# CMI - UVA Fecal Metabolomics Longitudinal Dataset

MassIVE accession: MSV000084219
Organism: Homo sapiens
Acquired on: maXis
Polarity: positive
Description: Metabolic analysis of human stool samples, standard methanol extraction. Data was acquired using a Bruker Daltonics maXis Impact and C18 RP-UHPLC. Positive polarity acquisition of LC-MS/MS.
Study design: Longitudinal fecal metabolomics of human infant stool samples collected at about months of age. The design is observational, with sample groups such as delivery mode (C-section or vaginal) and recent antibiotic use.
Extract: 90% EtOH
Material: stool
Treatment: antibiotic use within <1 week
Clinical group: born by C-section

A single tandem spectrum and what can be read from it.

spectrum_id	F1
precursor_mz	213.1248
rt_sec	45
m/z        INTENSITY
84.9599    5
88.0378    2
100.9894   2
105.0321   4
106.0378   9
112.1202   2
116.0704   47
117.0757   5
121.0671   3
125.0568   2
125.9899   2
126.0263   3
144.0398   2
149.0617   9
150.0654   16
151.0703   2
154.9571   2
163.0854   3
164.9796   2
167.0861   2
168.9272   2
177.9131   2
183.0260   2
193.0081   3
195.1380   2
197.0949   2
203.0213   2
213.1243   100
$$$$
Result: Ion formula probably C10H17N2O3+. (p = 0.68).
Peaks:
  116.0704 = C5H10NO2+ (C5H7NO lost)
  213.1243 = C10H17N2O3+ (precursor)
